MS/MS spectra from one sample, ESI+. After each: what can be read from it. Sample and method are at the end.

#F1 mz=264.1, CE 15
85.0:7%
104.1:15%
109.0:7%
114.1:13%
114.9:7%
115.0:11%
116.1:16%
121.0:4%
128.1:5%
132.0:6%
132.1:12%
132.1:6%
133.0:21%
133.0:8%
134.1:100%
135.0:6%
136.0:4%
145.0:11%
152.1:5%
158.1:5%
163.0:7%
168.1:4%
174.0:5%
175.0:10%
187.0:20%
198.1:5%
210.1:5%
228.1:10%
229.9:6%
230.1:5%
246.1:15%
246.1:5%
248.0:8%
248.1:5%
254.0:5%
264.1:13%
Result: Tentatively Creatine riboside, CN(CC(=O)O)C(N)=NC1OC(CO)C(O)C1O (C9H17N3O6, [M+H]+). Likely class: Carboxylic acids and derivatives. This scan alone may not settle the call. Retention 1.4 min.
Candidates for C9H17N3O6 [M+H]+, with the chance of each: Creatine riboside, CN(CC(=O)O)C(N)=NC1OC(CO)C(O)C1O, p=0.63 | something else, p=0.37

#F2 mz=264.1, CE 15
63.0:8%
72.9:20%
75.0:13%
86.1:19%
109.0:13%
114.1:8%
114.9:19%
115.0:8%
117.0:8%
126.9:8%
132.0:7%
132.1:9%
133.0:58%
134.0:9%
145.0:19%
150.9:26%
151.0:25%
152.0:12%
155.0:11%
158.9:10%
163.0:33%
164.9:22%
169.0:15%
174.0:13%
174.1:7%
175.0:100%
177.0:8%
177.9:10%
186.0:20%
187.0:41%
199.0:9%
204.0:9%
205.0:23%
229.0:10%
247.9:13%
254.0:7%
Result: Ion formula probably C9H18N3O6+. This scan alone may not settle the call. Retention 1.6 min.

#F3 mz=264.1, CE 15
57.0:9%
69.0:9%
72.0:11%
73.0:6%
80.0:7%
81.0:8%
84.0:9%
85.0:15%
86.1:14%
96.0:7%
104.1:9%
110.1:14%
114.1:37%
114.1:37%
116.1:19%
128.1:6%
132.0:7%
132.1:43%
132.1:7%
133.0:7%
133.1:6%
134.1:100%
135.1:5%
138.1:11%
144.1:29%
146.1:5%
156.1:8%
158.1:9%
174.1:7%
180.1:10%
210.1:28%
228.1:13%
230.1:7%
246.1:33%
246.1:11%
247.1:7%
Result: C9H18N3O6+; most likely C9H17N3O6 as [M+H]+. No structure assigned. Likely class: Carboxylic acids and derivatives. This scan alone may not settle the call. Retention 1.4 min.
Candidates for C9H17N3O6 [M+H]+, with the chance of each: Creatine riboside, CN(CC(=O)O)C(N)=NC1OC(CO)C(O)C1O, p=0.35 | something else, p=0.65

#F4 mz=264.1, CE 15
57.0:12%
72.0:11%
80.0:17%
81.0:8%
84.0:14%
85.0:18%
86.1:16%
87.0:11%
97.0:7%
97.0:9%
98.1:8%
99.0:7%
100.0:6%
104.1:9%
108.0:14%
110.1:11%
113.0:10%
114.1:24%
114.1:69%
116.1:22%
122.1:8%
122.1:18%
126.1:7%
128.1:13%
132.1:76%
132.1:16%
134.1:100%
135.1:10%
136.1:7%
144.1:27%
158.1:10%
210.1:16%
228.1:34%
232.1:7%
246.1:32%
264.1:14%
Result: C9H18N3O6+; most likely C9H17N3O6 as [M+H]+. No structure assigned. Likely class: Carboxylic acids and derivatives. This scan alone may not settle the call. Retention 1.3 min.
Candidates for C9H17N3O6 [M+H]+, with the chance of each: Creatine riboside, CN(CC(=O)O)C(N)=NC1OC(CO)C(O)C1O, p=0.35 | something else, p=0.65

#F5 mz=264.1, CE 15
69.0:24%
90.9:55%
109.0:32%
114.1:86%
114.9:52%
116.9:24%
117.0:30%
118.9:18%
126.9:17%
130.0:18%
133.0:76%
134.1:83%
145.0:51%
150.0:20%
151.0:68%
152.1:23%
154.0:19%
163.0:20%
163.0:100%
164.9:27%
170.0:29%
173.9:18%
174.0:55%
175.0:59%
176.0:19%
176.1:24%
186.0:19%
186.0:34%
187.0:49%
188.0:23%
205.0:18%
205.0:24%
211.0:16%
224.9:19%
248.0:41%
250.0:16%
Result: Ion formula probably C9H18N3O6+. This scan alone may not settle the call. Retention 1.5 min.

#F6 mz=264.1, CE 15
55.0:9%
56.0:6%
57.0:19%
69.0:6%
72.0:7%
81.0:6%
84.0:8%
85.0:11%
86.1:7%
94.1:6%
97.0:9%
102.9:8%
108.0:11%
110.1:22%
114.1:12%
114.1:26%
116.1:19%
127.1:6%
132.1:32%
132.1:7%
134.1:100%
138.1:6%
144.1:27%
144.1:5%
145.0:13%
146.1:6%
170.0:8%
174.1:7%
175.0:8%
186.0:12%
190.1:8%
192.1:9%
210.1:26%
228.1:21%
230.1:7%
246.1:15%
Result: Tentatively Creatine riboside, CN(CC(=O)O)C(N)=NC1OC(CO)C(O)C1O (C9H17N3O6, [M+H]+). Likely class: Carboxylic acids and derivatives. This scan alone may not settle the call. Retention 1.4 min.
Candidates for C9H17N3O6 [M+H]+, with the chance of each: Creatine riboside, CN(CC(=O)O)C(N)=NC1OC(CO)C(O)C1O, p=0.59 | something else, p=0.41

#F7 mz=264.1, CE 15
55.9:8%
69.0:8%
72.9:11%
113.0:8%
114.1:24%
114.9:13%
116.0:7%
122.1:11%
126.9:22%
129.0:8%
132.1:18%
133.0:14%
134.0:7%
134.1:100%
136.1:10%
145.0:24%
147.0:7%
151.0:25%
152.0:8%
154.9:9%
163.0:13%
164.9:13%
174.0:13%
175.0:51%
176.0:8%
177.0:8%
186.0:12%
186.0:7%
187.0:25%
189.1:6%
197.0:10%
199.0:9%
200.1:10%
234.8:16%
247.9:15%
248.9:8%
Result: Ion formula probably C9H18N3O6+. This scan alone may not settle the call. Retention 1.5 min.

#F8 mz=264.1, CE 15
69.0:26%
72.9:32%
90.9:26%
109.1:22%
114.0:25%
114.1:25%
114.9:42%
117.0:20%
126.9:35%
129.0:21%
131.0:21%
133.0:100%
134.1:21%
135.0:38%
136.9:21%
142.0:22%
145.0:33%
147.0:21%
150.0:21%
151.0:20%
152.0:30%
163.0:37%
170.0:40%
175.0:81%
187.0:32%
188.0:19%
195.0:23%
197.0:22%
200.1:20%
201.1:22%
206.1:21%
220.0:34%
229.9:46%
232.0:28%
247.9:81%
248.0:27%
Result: Ion formula probably C9H18N3O6+. This scan alone may not settle the call. Retention 1.5 min.

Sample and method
MS platform: Waters SYNAPT G2-S
